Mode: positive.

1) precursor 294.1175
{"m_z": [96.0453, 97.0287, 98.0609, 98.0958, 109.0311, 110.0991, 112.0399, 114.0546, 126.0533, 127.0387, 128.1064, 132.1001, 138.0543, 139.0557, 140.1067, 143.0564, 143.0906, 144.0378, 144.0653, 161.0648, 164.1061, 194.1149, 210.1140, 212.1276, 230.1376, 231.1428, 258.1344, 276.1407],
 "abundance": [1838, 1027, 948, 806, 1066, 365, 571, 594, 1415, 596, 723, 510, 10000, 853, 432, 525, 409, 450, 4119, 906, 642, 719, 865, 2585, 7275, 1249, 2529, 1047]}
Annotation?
Likely N-Acetylmuramic Acid, CC(=O)NC1C(O)OC(CO)C(O)C1OC(C)C(=O)O or a close isomer (C11H19NO8, [M+H]+). Elutes at 0.4 min.

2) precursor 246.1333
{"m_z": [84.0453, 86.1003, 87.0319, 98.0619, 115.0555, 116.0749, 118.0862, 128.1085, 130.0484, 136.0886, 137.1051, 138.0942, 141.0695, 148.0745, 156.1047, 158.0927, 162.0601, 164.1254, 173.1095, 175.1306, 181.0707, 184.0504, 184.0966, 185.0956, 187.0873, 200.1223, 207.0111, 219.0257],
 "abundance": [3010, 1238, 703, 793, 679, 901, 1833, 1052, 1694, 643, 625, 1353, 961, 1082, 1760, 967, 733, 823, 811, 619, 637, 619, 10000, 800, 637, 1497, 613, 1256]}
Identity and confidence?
Likely formula C11H19NO5 ([M+H]+, ion C11H20NO5+). Elutes at 0.4 min.

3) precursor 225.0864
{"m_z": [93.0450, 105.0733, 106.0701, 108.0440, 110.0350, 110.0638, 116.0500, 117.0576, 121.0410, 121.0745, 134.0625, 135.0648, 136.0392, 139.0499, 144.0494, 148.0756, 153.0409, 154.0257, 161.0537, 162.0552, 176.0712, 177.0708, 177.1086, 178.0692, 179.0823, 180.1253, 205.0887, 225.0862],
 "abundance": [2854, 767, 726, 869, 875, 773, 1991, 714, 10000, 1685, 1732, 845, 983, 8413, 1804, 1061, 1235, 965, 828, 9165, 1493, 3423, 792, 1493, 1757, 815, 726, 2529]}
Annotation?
Likely formula C10H12N2O4 ([M+H]+, ion C10H13N2O4+). Confidence 0.94. Elutes at 0.4 min.
Possible structures for C10H12N2O4 [M+H]+ (probability): O=C(O)CCCOC(=O)C=Cc1c[nH]cn1 (in silico) 12% | none of these 88%
Peak formulas, by exact mass: 225.0862 precursor | 162.0552 C9H8NO2+ loss of CH5NO2 | 153.0409 C7H7NO3+• | 148.0756 C9H10NO+ loss of CH3NO3 | 139.0499 C6H7N2O2+ loss of C4H6O2 | 136.0392 C7H6NO2+ loss of C3H7NO2 | 116.0500 C8H6N+ | 108.0440 C6H6NO+ | 93.0450 C5H5N2+

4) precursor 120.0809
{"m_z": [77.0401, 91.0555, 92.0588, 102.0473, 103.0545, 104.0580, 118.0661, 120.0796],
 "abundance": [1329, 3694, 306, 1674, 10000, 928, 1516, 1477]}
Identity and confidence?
The ion is C8H10N+. This scan alone may not settle the call. Confidence 0.95. Elutes at 0.5 min.
Peak formulas, by exact mass: 120.0796 precursor | 103.0545 C8H7+ loss of NH3 | 102.0473 C8H6+•

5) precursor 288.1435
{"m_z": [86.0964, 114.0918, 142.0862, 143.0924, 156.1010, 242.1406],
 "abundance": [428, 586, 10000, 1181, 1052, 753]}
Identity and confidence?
Tentative composition C13H22NO6+. This scan alone may not settle the call. Confidence 0.77. Elutes at 0.6 min.
Peak formulas, by exact mass: 156.1010 C8H14NO2+ | 142.0862 C7H12NO2+ | 114.0918 C6H12NO+ | 86.0964 C5H12N+

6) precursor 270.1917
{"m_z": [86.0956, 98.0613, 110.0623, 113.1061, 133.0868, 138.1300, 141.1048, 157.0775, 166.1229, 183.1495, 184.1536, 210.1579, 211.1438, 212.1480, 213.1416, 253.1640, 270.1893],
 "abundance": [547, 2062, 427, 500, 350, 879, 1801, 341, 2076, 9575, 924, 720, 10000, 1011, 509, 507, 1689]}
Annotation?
Likely formula C12H23N5O2 ([M+H]+, ion C12H24N5O2+). This scan alone may not settle the call. Confidence 0.71. Elutes at 0.7 min.
Possible structures for C12H23N5O2 [M+H]+ (probability): cyclo(L-Leu-Arg), CC(C)CC1NC(=O)C(CCCNC(=N)N)NC1=O 25% | CCC(C)C1NC(=O)C(CCCNC(=N)N)NC1=O (in silico) 3% | none of these 72%
Peak formulas, by exact mass: 270.1893 precursor | 211.1438 C11H19N2O2+ loss of CH5N3 | 183.1495 C10H19N2O+ loss of C2H5N3O | 166.1229 C10H16NO+ | 86.0956 C5H12N+

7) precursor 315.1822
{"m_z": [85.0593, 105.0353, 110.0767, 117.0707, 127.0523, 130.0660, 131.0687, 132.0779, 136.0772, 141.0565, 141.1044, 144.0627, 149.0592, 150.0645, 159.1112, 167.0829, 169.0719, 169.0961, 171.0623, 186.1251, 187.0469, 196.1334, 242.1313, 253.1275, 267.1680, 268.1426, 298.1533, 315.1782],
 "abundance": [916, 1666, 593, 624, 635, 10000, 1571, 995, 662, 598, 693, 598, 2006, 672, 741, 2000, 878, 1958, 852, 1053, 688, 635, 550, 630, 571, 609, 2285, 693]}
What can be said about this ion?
Tentative composition C17H23N4O2+. This scan alone may not settle the call. Elutes at 0.7 min.

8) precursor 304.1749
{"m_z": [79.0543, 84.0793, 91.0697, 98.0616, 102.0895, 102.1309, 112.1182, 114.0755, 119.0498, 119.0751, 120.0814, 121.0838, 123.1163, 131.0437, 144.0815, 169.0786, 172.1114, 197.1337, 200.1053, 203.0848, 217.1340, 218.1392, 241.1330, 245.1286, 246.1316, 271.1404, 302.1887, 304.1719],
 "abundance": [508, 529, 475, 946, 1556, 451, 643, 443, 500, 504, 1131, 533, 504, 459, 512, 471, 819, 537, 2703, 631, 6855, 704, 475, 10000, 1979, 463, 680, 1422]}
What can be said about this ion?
Likely N=C(N)NCCCC1NC(=O)C(Cc2ccccc2)NC1=O or a close isomer (C15H21N5O2, [M+H]+). Class: Carboxylic acids and derivatives. Confidence 0.74. Elutes at 0.7 min.
Possible structures for C15H21N5O2 [M+H]+ (probability): N=C(N)NCCCC1NC(=O)C(Cc2ccccc2)NC1=O 74% | none of these 26%
Peak formulas, by exact mass: 245.1286 C14H17N2O2+ loss of CH5N3 | 217.1340 C13H17N2O+ loss of C2H5N3O | 200.1053 C11H12N4+• | 172.1114 C12H14N+ | 144.0815 C10H10N+ | 123.1163 C9H15+ | 120.0814 C8H10N+ | 119.0498 C8H7O+ | 79.0543 C6H7+

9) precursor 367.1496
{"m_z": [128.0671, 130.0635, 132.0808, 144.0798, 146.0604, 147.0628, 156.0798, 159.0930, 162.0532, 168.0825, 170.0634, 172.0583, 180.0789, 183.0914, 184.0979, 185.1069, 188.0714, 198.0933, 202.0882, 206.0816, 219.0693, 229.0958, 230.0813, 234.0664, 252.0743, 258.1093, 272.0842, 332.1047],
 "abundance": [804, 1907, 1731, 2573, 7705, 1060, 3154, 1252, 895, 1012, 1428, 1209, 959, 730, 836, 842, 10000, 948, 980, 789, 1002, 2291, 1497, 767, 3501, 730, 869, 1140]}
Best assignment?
Tentatively 1-beta-D-Glucopyranosyl-L-tryptophan, NC(Cc1cn(C2OC(CO)C(O)C(O)C2O)c2ccccc12)C(=O)O or a related isomer (C17H22N2O7, [M+H]+). Confidence 0.64. Elutes at 0.8 min.
Possible structures for C17H22N2O7 [M+H]+ (probability): 1-beta-D-Glucopyranosyl-L-tryptophan, NC(Cc1cn(C2OC(CO)C(O)C(O)C2O)c2ccccc12)C(=O)O 47% | none of these 53%
Peak formulas, by exact mass: 252.0743 C11H12N2O5+• | 230.0813 C13H12NO3+ | 206.0816 C11H12NO3+ | 188.0714 C11H10NO2+ | 185.1069 C12H13N2+ | 183.0914 C12H11N2+ | 156.0798 C11H10N+ | 146.0604 C9H8NO+ | 144.0798 C10H10N+ | 132.0808 C9H10N+

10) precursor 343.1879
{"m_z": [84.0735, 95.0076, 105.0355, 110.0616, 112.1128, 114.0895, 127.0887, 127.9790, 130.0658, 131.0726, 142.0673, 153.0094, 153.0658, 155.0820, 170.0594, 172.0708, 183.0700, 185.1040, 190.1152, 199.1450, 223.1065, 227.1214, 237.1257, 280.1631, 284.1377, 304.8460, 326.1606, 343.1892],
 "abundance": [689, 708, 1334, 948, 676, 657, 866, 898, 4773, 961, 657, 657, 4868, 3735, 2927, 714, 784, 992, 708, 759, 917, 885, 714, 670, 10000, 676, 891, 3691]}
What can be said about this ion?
Tentative composition C17H23N6O2+. This scan alone may not settle the call. Confidence 0.70. Elutes at 1.0 min.
Peak formulas, by exact mass: 343.1892 precursor | 326.1606 C17H20N5O2+ loss of NH3 | 284.1377 C14H16N6O+• | 185.1040 C7H13N4O2+ | 170.0594 C11H8NO+ | 155.0820 C7H11N2O2+ | 153.0658 C7H9N2O2+ | 130.0658 C9H8N+ | 112.1128 C7H14N+

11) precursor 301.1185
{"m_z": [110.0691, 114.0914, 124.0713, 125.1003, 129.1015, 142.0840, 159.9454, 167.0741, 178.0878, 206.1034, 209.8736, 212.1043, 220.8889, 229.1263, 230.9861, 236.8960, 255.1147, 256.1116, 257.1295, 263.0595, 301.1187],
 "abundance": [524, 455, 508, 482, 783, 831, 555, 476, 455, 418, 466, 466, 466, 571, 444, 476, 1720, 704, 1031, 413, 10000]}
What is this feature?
Tentative composition C16H17N2O4+. This scan alone may not settle the call. Elutes at 1.3 min.

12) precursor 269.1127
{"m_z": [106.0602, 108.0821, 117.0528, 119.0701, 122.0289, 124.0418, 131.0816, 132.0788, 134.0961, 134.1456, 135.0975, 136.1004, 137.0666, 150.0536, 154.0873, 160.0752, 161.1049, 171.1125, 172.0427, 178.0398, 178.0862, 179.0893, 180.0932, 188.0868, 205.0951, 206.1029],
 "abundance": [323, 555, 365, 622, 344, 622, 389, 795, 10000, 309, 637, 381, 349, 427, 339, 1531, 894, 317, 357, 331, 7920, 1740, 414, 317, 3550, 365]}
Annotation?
Likely formula C12H16N2O5 ([M+H]+, ion C12H17N2O5+). Confidence 0.90. Elutes at 1.7 min.
Possible structures for C12H16N2O5 [M+H]+ (probability): NC(CCCCn1c(C=O)ccc1C(=O)O)C(=O)O (in silico) 19% | none of these 81%
Peak formulas, by exact mass: 178.0862 C10H12NO2+ loss of C2H5NO3 | 160.0752 C10H10NO+ | 134.0961 C9H12N+ | 119.0701 C5H11O3+

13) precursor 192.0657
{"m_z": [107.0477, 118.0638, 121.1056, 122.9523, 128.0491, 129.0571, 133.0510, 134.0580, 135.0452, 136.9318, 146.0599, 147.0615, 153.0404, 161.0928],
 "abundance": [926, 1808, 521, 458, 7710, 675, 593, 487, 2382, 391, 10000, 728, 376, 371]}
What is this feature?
Likely (2-oxo-2,3-dihydro-1H-indol-3-yl)acetic acid, O=C(O)CC1C(O)=Nc2ccccc21 (C10H9NO3, [M+H]+). This scan alone may not settle the call. Confidence 0.80. Elutes at 2.3 min.
Possible structures for C10H9NO3 [M+H]+ (probability): (2-oxo-2,3-dihydro-1H-indol-3-yl)acetic acid, O=C(O)CC1C(O)=Nc2ccccc21 80% | none of these 20%
Peak formulas, by exact mass: 146.0599 C9H8NO+ loss of CH2O2 | 128.0491 C9H6N+ loss of CH2O2 + H2O

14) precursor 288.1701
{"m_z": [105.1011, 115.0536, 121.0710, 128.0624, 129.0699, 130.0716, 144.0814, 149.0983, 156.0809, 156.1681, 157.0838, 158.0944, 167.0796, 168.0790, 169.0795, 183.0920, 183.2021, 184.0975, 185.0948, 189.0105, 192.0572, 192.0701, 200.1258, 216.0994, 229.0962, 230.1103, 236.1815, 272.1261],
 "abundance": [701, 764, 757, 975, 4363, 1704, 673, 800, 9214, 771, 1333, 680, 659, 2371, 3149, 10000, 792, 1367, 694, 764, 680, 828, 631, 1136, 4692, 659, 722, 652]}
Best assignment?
Likely formula C16H21N3O2 ([M+H]+, ion C16H22N3O2+). This scan alone may not settle the call. Confidence 0.73. Elutes at 2.6 min.
Peak formulas, by exact mass: 229.0962 C13H13N2O2+ loss of C3H9N | 183.0920 C12H11N2+ | 156.0809 C11H10N+ | 144.0814 C10H10N+ | 129.0699 C10H9+ | 115.0536 C9H7+

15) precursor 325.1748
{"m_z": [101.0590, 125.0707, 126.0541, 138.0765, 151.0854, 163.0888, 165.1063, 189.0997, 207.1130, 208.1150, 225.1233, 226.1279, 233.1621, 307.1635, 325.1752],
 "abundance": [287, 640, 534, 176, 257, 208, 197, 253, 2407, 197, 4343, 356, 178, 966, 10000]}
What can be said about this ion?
Likely formula C16H24N2O5 ([M+H]+, ion C16H25N2O5+). This scan alone may not settle the call. Confidence 0.74. Elutes at 2.7 min.
Peak formulas, by exact mass: 325.1752 precursor | 225.1233 C11H17N2O3+ | 207.1130 C11H15N2O2+ | 151.0854 C8H11N2O+ | 138.0765 C4H12NO4+ | 126.0541 C6H8NO2+ | 125.0707 C6H9N2O+ | 101.0590 C5H9O2+

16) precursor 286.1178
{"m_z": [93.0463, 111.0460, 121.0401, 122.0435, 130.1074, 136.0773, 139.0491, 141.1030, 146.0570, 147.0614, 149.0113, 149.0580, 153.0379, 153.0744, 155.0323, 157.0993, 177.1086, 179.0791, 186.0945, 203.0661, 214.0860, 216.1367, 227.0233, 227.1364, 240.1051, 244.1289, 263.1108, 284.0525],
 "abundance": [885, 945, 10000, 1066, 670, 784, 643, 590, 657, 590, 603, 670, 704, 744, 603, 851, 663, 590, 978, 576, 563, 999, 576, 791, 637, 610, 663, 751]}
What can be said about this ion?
Likely formula C15H15N3O3 ([M+H]+, ion C15H16N3O3+). Confidence 0.84. Elutes at 2.7 min.
Possible structures for C15H15N3O3 [M+H]+ (probability): verazide, COc1ccc(C=NNC(=O)c2ccncc2)cc1OC 11% | none of these 89%
Peak formulas, by exact mass: 214.0860 C13H12NO2+ loss of C2H4N2O | 139.0491 C6H7N2O2+ | 121.0401 C6H5N2O+

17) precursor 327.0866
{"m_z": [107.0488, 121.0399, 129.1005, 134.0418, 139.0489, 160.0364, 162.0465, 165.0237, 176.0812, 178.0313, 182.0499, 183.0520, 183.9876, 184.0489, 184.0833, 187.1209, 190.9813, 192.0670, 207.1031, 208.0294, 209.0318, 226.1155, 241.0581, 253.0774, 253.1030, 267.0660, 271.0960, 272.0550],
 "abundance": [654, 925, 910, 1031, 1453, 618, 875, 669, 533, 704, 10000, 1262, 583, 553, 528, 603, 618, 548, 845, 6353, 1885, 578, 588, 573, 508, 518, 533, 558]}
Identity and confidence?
Tentatively CSc1nc(NC(=O)NC(C(=O)O)C(C)O)c2[nH]cnc2n1 or a related isomer (C11H14N6O4S, [M+H]+). Confidence 0.50. Elutes at 2.7 min.
Possible structures for C11H14N6O4S [M+H]+ (probability): CSc1nc(NC(=O)NC(C(=O)O)C(C)O)c2[nH]cnc2n1 40% | none of these 60%
Peak formulas, by exact mass: 271.0960 C9H15N6O2S+ loss of C2O2 | 267.0660 C9H11N6O2S+ loss of C2H4O2 | 253.1030 C9H13N6O3+ loss of C2H2OS | 208.0294 C7H6N5OS+ | 184.0833 C6H10N5O2+ | 182.0499 C6H8N5S+ | 176.0812 C9H10N3O+ | 121.0399 C6H5N2O+ | 107.0488 C7H7O+

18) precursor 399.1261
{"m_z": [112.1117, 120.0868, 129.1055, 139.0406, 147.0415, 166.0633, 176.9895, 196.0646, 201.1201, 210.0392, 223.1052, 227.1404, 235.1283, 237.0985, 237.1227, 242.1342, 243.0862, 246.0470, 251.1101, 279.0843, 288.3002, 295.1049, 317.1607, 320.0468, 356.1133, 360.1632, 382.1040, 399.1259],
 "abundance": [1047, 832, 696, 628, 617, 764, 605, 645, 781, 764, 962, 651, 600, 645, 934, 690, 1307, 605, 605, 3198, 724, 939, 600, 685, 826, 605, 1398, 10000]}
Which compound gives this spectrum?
Tentatively Riboflavin, Cc1cc2nc3c(=O)[nH]c(=O)nc-3n(CC(O)C(O)C(O)CO)c2cc1C (C17H20N4O6, [M+Na]+). This scan alone may not settle the call. Confidence 0.54. Elutes at 2.8 min.
Possible structures for C17H20N4O6 [M+Na]+ (probability): Riboflavin, Cc1cc2nc3c(=O)[nH]c(=O)nc-3n(CC(O)C(O)C(O)CO)c2cc1C 54% | none of these 46%
Peak formulas, by exact mass: 399.1259 precursor | 295.1049 C15H16N2NaO3+ | 251.1101 C9H16N4NaO3+ | 243.0862 C11H15O6+ | 237.1227 C12H17N2O3+ | 237.0985 C10H13N4O3+ | 227.1404 C14H20NaO+ | 223.1052 C9H16N2NaO3+ | 210.0392 C9H8NO5+ | 166.0633 C10H9NNa+ | 147.0415 C7H8NaO2+ | 112.1117 C7H14N+

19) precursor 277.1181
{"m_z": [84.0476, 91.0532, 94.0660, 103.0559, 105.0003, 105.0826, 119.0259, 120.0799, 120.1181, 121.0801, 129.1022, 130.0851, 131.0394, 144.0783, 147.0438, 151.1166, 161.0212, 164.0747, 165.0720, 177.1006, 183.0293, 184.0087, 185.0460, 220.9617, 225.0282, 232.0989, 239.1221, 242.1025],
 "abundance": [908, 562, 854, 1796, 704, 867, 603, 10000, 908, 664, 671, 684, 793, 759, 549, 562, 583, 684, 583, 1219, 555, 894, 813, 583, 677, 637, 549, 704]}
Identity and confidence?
Likely formula C14H16N2O4 ([M+H]+, ion C14H17N2O4+). Class: Carboxylic acids and derivatives. Confidence 0.84. Elutes at 2.8 min.
Peak formulas, by exact mass: 147.0438 C9H7O2+ | 129.1022 C6H13N2O+ | 120.0799 C8H10N+ | 94.0660 C6H8N+ | 91.0532 C7H7+

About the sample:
Organism or sample type: Mus musculus
MS platform: impact
Health: healthy
Extract: methanol-water (1:1)
Method: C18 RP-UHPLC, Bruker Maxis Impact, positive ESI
Material: caecum tissue
Project: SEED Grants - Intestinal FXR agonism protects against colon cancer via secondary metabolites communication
